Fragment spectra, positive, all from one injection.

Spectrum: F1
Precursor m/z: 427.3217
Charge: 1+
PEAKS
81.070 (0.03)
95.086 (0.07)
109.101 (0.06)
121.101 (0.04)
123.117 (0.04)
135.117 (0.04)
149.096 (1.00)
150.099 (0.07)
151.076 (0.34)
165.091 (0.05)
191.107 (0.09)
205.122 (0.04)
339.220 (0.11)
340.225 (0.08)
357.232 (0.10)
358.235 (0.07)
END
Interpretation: The ion is C28H43O3+. Class: Prenol lipids. This scan alone may not settle the call. Estimated probability 0.93. Retention 6.9 min.
Annotated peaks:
  m/z 95.086 C7H11+
  m/z 109.101 C8H13+
  m/z 135.117 C10H15+
  m/z 149.096 C10H13O+
  m/z 151.076 C9H11O2+
  m/z 165.091 C10H13O2+
  m/z 191.107 C12H15O2+
Chance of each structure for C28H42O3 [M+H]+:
  13'-Hydroxy-gamma-tocotrienol, CC(=CCCC(C)=CCCC(C)=CCCC1(C)CCc2cc(O)c(C)c(C)c2O1)CO, p=0.11
  something else, p=0.89

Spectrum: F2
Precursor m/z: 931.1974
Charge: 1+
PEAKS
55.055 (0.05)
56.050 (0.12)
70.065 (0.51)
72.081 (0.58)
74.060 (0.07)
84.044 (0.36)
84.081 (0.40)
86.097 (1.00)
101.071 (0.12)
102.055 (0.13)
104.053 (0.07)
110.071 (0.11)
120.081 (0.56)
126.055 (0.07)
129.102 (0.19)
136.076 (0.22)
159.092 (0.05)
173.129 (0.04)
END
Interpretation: Low-mass fragments fit 159.092 C10H11N2+, 136.076 C8H10NO+, 129.102 C6H13N2O+, 126.055 C6H8NO2+, 120.081 C8H10N+, 102.055 C4H8NO2+, 101.071 C4H9N2O+, 86.097 C5H12N+, 84.081 C5H10N+, 84.044 C4H6NO+, 74.060 C3H8NO+, 72.081 C4H10N+, 70.065 C4H8N+, 56.050 C3H6N+, 55.055 C4H7+. Possible markers: 136.076 (tyrosine immonium), 120.081 (phenylalanine immonium), 86.097 (leucine or isoleucine immonium). Retention 5.2 min.

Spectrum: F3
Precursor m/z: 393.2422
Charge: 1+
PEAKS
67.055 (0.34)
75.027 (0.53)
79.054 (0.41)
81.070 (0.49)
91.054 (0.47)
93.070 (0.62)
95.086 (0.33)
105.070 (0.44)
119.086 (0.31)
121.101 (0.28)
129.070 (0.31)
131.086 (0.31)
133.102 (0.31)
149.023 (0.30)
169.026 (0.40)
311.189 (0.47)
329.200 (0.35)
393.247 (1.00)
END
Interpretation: Candidate ion formulas, none certain: C18H37N2O5S+ (90% of fragment height). Low-mass fragments fit 133.102 C10H13+, 131.086 C10H11+, 129.070 C10H9+, 121.101 C9H13+, 119.086 C9H11+, 105.070 C8H9+, 95.086 C7H11+, 93.070 C7H9+, 91.054 C7H7+, 81.070 C6H9+, 79.054 C6H7+, 67.055 C5H7+. Possible markers: 91.054 (benzyl or tropylium). Retention 6.5 min.

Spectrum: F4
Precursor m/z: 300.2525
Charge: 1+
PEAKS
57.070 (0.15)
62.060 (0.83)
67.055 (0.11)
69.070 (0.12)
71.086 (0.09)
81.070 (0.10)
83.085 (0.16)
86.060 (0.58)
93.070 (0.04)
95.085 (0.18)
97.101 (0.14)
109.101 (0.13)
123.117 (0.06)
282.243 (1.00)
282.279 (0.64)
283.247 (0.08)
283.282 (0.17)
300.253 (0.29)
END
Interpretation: Ion C17H34NO3+, likely [M+H]+ of C17H33NO3; structure open. Estimated probability 0.85. Retention 6.1 min.
Annotated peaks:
  m/z 57.070 C4H9+
  m/z 62.060 C2H8NO+
  m/z 67.055 C5H7+
  m/z 69.070 C5H9+
  m/z 71.086 C5H11+
  m/z 81.070 C6H9+
  m/z 83.085 C6H11+
  m/z 86.060 C4H8NO+
  m/z 95.085 C7H11+
  m/z 97.101 C7H13+
  m/z 109.101 C8H13+
  m/z 123.117 C9H15+
  m/z 282.243 C17H32NO2+ (H2O lost)
  m/z 300.253 precursor
Chance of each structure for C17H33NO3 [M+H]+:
  CCCCCCCCCCCCC(=O)CC(=O)NCCO (in silico), p=0.06
  2-[methyl(tetradecanoyl)amino]acetic acid, CCCCCCCCCCCCCC(=O)N(C)CC(=O)O, p=0.03
  CCCCC(=O)CCCCCCCCCC(=O)NCCO (in silico), p=0.03
  something else, p=0.88

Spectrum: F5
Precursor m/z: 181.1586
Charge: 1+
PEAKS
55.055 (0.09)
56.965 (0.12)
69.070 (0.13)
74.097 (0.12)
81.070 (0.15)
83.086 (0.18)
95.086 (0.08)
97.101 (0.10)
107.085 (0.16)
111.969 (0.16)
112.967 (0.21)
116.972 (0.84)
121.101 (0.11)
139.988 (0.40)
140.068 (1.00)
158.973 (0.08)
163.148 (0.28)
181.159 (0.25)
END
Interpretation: The ion is C12H21O+. This scan alone may not settle the call. Some main peaks are unassigned, so the spectrum may be mixed. Retention 7.0 min.

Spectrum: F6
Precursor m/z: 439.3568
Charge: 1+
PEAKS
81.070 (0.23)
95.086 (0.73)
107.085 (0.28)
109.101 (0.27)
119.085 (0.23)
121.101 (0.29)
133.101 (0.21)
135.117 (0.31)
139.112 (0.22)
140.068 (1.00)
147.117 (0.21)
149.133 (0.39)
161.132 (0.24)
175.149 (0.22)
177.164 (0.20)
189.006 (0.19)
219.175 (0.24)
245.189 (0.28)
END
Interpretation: The ion is C30H47O2+. Estimated probability 0.99. Retention 7.2 min.
Annotated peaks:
  m/z 81.070 C6H9+
  m/z 95.086 C7H11+
  m/z 107.085 C8H11+
  m/z 109.101 C8H13+
  m/z 119.085 C9H11+
  m/z 121.101 C9H13+
  m/z 133.101 C10H13+
  m/z 135.117 C10H15+
  m/z 139.112 C9H15O+
  m/z 147.117 C11H15+
  m/z 149.133 C11H17+
  m/z 161.132 C12H17+
  m/z 175.149 C13H19+
  m/z 177.164 C13H21+
  m/z 219.175 C15H23O+
  m/z 245.189 C17H25O+

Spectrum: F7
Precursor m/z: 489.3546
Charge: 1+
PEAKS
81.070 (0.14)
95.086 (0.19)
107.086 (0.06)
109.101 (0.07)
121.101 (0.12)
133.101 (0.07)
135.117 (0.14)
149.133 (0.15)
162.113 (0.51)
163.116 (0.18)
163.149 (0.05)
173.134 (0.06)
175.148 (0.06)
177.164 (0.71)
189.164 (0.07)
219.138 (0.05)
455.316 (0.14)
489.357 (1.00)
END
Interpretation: Low-mass fragments fit 163.149 C12H19+, 162.113 C7H16NO3+, 149.133 C11H17+, 135.117 C10H15+, 133.101 C10H13+, 121.101 C9H13+, 109.101 C8H13+, 107.086 C8H11+, 95.086 C7H11+, 81.070 C6H9+. Retention 5.7 min.

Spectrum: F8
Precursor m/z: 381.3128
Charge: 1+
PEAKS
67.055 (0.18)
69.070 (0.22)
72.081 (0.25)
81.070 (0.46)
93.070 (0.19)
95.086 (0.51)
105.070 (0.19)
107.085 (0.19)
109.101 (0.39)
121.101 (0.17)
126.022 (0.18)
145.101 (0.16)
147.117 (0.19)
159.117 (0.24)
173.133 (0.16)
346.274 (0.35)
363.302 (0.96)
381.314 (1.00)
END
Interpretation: Candidate ion formulas, none certain: C22H41N2O3+ (96% of fragment height). If right, neutral C22H40N2O3, [M+H]+. If C22H41N2O3+: fragments: 363.302 C22H39N2O2+, 346.274 C22H36NO2+, 173.133 C13H17+, 159.117 C12H15+, 147.117 C11H15+, 145.101 C11H13+, 121.101 C9H13+, 109.101 C8H13+, 107.085 C8H11+, 105.070 C8H9+, 95.086 C7H11+, 93.070 C7H9+, 81.070 C6H9+, 72.081 C4H10N+, 69.070 C5H9+, 67.055 C5H7+. Neutral losses: H2O to 363.302. Retention 4.9 min.

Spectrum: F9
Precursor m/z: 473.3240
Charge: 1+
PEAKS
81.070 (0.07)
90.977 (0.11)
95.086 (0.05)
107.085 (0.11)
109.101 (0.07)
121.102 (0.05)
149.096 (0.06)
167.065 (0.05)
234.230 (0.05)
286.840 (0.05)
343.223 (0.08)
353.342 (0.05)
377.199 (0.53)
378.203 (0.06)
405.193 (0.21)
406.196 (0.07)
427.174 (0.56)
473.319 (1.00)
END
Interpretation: Low-mass fragments fit 149.096 C10H13O+, 121.102 C9H13+, 109.101 C8H13+, 107.085 C8H11+, 95.086 C7H11+, 81.070 C6H9+. Retention 6.5 min.

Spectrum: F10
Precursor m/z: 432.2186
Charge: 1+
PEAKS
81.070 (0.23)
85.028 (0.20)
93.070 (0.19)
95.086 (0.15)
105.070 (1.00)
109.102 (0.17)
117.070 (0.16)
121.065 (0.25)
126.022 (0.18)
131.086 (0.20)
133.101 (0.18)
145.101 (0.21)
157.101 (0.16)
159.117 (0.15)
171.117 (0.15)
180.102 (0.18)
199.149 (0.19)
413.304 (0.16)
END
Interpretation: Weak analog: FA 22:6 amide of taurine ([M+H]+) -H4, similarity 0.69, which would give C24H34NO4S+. Candidate ion formulas, none certain: C24H34NO4S+ (96% of fragment height). Low-mass fragments fit 171.117 C13H15+, 159.117 C12H15+, 157.101 C12H13+, 145.101 C11H13+, 133.101 C10H13+, 131.086 C10H11+, 121.065 C8H9O+, 117.070 C9H9+, 109.102 C8H13+, 105.070 C8H9+, 95.086 C7H11+, 93.070 C7H9+, 85.028 C4H5O2+, 81.070 C6H9+. Retention 5.2 min.

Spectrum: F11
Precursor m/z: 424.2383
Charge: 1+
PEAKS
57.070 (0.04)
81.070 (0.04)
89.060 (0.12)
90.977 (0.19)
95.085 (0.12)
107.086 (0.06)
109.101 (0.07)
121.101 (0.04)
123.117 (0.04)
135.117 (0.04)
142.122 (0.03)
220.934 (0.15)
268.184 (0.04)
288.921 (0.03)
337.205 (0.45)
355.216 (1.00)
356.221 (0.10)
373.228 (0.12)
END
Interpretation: Low-mass fragments fit 109.101 C8H13+, 107.086 C8H11+, 95.085 C7H11+, 89.060 C4H9O2+. Retention 7.2 min.

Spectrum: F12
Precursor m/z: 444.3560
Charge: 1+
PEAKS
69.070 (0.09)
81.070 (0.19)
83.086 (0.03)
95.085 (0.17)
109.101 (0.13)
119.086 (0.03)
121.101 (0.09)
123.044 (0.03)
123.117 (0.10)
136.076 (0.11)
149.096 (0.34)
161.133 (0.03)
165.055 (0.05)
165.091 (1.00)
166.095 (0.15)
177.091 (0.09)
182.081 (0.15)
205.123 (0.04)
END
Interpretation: Tentative composition C29H47O3+. What was isolated is the M+1 isotope of that ion. Estimated probability 0.65. Retention 7.1 min.

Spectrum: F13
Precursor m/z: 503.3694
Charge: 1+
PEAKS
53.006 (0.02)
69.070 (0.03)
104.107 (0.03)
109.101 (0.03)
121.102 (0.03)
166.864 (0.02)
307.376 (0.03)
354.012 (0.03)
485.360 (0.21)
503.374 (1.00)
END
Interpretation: Candidate ion formulas, none certain: C26H51N2O7+ (54% of fragment height). If right, neutral C26H50N2O7, [M+H]+. If C26H51N2O7+: main product ions: 485.360 C26H49N2O6+, 121.102 C9H13+, 109.101 C8H13+, 104.107 C5H14NO+, 69.070 C5H9+. Neutral losses: H2O to 485.360. Retention 6.1 min.

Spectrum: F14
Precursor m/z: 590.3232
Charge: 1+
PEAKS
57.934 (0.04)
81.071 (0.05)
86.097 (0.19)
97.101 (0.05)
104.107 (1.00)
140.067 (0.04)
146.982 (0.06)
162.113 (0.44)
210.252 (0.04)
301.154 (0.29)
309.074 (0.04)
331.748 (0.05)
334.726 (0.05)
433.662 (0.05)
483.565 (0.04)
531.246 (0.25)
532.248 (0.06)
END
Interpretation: A weak lead: LPC 22:6, C30H50NO7P, [M+Na]+. Estimated probability 0.56. Retention 6.0 min.
Annotated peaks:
  m/z 81.071 C6H9+
  m/z 86.097 C5H12N+
  m/z 97.101 C7H13+
  m/z 104.107 C5H14NO+
  m/z 146.982 C2H5NaO4P+
  m/z 162.113 C7H16NO3+
  m/z 301.154 C13H27NaO4P+
  m/z 531.246 C27H41NaO7P+ (C3H9N lost)

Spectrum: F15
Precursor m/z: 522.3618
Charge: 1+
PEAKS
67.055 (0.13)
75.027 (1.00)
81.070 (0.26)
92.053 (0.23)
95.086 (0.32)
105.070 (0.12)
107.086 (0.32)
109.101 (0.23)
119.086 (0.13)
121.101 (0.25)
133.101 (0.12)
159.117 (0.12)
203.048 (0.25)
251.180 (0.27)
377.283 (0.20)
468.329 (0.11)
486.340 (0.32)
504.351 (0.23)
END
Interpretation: Tentative composition C30H52NO4S+. Estimated probability 0.59. Retention 5.6 min.
Annotated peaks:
  m/z 67.055 C5H7+
  m/z 75.027 C3H7S+
  m/z 81.070 C6H9+
  m/z 92.053 C3H10NS+
  m/z 95.086 C7H11+
  m/z 105.070 C8H9+
  m/z 107.086 C8H11+
  m/z 109.101 C8H13+
  m/z 119.086 C9H11+
  m/z 121.101 C9H13+
  m/z 133.101 C10H13+
  m/z 159.117 C12H15+
  m/z 251.180 C19H23+
  m/z 377.283 C27H37O+
  m/z 468.329 C30H46NOS+ (3 H2O lost)
  m/z 486.340 C30H48NO2S+ (2 H2O lost)
  m/z 504.351 C30H50NO3S+ (H2O lost)

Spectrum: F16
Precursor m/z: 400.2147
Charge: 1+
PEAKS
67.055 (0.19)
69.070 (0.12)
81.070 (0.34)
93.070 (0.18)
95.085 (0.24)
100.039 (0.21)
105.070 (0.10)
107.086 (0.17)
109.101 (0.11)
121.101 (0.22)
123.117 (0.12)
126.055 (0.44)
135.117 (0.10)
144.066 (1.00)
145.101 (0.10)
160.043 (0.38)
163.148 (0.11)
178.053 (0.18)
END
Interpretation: Tentative composition C20H34NO5S+. Estimated probability 0.69. Retention 5.6 min.
Annotated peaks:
  m/z 67.055 C5H7+
  m/z 69.070 C5H9+
  m/z 81.070 C6H9+
  m/z 93.070 C7H9+
  m/z 95.085 C7H11+
  m/z 100.039 C4H6NO2+
  m/z 105.070 C8H9+
  m/z 107.086 C8H11+
  m/z 109.101 C8H13+
  m/z 121.101 C9H13+
  m/z 123.117 C9H15+
  m/z 126.055 C6H8NO2+
  m/z 135.117 C10H15+
  m/z 144.066 C6H10NO3+
  m/z 145.101 C11H13+
  m/z 160.043 C6H10NO2S+
  m/z 163.148 C12H19+
  m/z 178.053 C6H12NO3S+

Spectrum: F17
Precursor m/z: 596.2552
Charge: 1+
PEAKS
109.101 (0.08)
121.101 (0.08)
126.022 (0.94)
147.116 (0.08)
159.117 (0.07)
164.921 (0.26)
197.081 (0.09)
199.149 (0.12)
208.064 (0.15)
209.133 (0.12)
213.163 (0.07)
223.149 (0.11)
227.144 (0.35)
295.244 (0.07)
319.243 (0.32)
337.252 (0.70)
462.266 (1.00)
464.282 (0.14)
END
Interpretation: [M+H]+ of C26H45NO10S2; a weak lead is 3-Sulfocholyltaurine, CC(CCC(=O)NCCS(=O)(=O)O)C1CCC2C3C(O)CC4CC(OS(=O)(=O)O)CCC4(C)C3CC(O)C12C or something close to it. Class: Steroids and steroid derivatives. Estimated probability 0.52. Retention 6.4 min.
Annotated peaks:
  m/z 109.101 C8H13+
  m/z 121.101 C9H13+
  m/z 126.022 C2H8NO3S+
  m/z 147.116 C11H15+
  m/z 159.117 C12H15+
  m/z 197.081 C10H13O4+
  m/z 199.149 C15H19+
  m/z 208.064 C7H14NO4S+
  m/z 209.133 C16H17+
  m/z 213.163 C16H21+
  m/z 223.149 C17H19+
  m/z 227.144 C16H19O+
  m/z 295.244 C22H31+
  m/z 319.243 C24H31+
  m/z 337.252 C24H33O+
Chance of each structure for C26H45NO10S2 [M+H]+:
  3-Sulfocholyltaurine, CC(CCC(=O)NCCS(=O)(=O)O)C1CCC2C3C(O)CC4CC(OS(=O)(=O)O)CCC4(C)C3CC(O)C12C, p=0.21
  CC(CCC(=O)NCCS(=O)(=O)O)C1CCC2C3C(OS(=O)(=O)O)CC4CC(O)CCC4(C)C3CC(O)C12C, p=0.05
  CC(CCC(=O)NCCS(=O)(=O)O)C1CCC2C3C(O)CC4CC(O)CCC4(C)C3CC(OS(=O)(=O)O)C12C (in silico), p=0.04
  CC(CCC(=O)NCCS(=O)(=O)O)C1CCC2C3C(OS(=O)(=O)O)C(O)C4CC(O)CCC4(C)C3CCC12C, p=0.03
  something else, p=0.67

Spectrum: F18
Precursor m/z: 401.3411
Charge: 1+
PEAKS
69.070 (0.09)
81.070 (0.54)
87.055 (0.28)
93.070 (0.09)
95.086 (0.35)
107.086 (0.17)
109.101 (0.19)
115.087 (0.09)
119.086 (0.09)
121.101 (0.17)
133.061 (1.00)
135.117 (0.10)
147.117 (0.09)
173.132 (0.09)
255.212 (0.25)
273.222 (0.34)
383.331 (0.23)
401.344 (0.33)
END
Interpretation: The ion is C27H45O2+. Estimated probability 0.92. Retention 5.8 min.
Annotated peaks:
  m/z 69.070 C5H9+
  m/z 81.070 C6H9+
  m/z 93.070 C7H9+
  m/z 95.086 C7H11+
  m/z 107.086 C8H11+
  m/z 109.101 C8H13+
  m/z 119.086 C9H11+
  m/z 121.101 C9H13+
  m/z 135.117 C10H15+
  m/z 147.117 C11H15+
  m/z 173.132 C13H17+
  m/z 255.212 C19H27+
  m/z 273.222 C19H29O+
  m/z 383.331 C27H43O+ (H2O lost)
  m/z 401.344 precursor

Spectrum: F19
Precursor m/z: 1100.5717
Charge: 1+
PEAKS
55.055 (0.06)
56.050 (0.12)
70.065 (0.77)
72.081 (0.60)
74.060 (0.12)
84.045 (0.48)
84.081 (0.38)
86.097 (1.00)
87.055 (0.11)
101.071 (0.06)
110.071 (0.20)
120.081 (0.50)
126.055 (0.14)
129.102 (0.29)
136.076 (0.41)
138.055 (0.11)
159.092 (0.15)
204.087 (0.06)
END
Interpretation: Low-mass fragments fit 159.092 C10H11N2+, 126.055 C6H8NO2+, 120.081 C8H10N+, 110.071 C5H8N3+, 101.071 C4H9N2O+, 87.055 C3H7N2O+, 86.097 C5H12N+, 84.081 C5H10N+, 84.045 C4H6NO+, 74.060 C3H8NO+, 72.081 C4H10N+, 70.065 C4H8N+, 56.050 C3H6N+, 55.055 C4H7+. Possible markers: 120.081 (phenylalanine immonium), 110.071 (histidine immonium), 86.097 (leucine or isoleucine immonium). Retention 4.9 min.

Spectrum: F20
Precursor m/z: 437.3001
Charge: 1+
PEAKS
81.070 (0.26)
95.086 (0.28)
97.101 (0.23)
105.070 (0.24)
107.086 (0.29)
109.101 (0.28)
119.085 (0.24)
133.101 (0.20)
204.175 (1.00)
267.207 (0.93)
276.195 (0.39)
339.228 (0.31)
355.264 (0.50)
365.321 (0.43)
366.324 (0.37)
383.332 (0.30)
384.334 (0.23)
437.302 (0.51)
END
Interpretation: Ion C24H41N2O5+, likely [M+H]+ of C24H40N2O5; structure open. Estimated probability 0.71. Retention 4.9 min.
Annotated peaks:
  m/z 81.070 C6H9+
  m/z 95.086 C7H11+
  m/z 97.101 C7H13+
  m/z 105.070 C8H9+
  m/z 107.086 C8H11+
  m/z 109.101 C8H13+
  m/z 119.085 C9H11+
  m/z 133.101 C10H13+
  m/z 204.175 C14H22N+
  m/z 267.207 C15H27N2O2+
  m/z 276.195 C17H26NO2+
  m/z 339.228 C18H31N2O4+ (C6H10O lost)
  m/z 437.302 precursor

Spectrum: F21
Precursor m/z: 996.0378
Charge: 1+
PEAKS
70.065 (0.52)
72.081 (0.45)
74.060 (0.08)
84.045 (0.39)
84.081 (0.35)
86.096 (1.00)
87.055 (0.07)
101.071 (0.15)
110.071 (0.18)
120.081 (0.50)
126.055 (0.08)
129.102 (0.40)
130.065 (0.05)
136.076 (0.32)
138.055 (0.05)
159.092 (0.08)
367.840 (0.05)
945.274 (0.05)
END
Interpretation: Low-mass fragments fit 159.092 C10H11N2+, 129.102 C6H13N2O+, 120.081 C8H10N+, 101.071 C4H9N2O+, 87.055 C3H7N2O+, 86.096 C5H12N+, 84.081 C5H10N+, 84.045 C4H6NO+, 74.060 C3H8NO+, 72.081 C4H10N+, 70.065 C4H8N+. Possible markers: 120.081 (phenylalanine immonium), 86.096 (leucine or isoleucine immonium), 84.081 (lysine or pipecolate immonium). Retention 5.3 min.

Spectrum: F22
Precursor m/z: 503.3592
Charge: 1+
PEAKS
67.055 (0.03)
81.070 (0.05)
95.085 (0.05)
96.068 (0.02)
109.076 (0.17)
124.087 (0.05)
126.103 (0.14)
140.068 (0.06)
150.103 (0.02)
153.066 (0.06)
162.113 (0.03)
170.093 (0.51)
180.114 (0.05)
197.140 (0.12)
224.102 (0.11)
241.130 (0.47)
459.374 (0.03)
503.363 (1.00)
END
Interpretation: Candidate ion formulas, none certain: C28H47N4O4+ (92% of fragment height). Low-mass fragments fit 162.113 C7H16NO3+, 109.076 C6H9N2+, 95.085 C7H11+, 81.070 C6H9+, 67.055 C5H7+. Retention 5.7 min.

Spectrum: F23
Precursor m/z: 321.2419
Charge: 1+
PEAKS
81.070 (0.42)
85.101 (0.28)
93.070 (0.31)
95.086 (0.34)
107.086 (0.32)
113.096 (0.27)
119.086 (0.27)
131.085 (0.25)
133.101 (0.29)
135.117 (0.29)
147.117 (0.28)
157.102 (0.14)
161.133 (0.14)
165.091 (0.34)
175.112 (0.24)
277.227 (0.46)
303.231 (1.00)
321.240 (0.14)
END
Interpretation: Ion C20H33O3+, likely [M+H]+ of C20H32O3; structure open. Estimated probability 0.85. Retention 5.5 min.
Annotated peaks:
  m/z 81.070 C6H9+
  m/z 85.101 C6H13+
  m/z 93.070 C7H9+
  m/z 95.086 C7H11+
  m/z 107.086 C8H11+
  m/z 113.096 C7H13O+
  m/z 119.086 C9H11+
  m/z 131.085 C10H11+
  m/z 133.101 C10H13+
  m/z 135.117 C10H15+
  m/z 147.117 C11H15+
  m/z 157.102 C12H13+
  m/z 161.133 C12H17+
  m/z 165.091 C10H13O2+
  m/z 175.112 C12H15O+
  m/z 303.231 C20H31O2+ (H2O lost)
  m/z 321.240 precursor

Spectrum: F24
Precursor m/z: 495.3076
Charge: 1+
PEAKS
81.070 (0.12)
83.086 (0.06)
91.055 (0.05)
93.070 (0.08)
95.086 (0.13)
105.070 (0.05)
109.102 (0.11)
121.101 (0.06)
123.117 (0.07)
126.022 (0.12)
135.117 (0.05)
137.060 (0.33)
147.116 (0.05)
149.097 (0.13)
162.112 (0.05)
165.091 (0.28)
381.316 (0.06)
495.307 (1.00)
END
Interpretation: Ion C29H44NaO5+, likely [M+Na]+ of C29H44O5; structure open. This ion alone may not settle the call. Estimated probability 0.79. Retention 5.2 min.
Annotated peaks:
  m/z 81.070 C6H9+
  m/z 83.086 C6H11+
  m/z 91.055 C7H7+
  m/z 93.070 C7H9+
  m/z 95.086 C7H11+
  m/z 105.070 C8H9+
  m/z 109.102 C8H13+
  m/z 121.101 C9H13+
  m/z 123.117 C9H15+
  m/z 135.117 C10H15+
  m/z 137.060 C8H9O2+
  m/z 149.097 C10H13O+
  m/z 165.091 C10H13O2+
  m/z 381.316 C27H41O+
  m/z 495.307 precursor

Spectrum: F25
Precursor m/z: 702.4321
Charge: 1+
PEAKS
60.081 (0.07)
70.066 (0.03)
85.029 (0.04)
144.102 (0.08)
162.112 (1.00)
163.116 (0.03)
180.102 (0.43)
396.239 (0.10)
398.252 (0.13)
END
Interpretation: Low-mass fragments fit 144.102 C7H14NO2+, 60.081 C3H10N+. Retention 5.3 min.
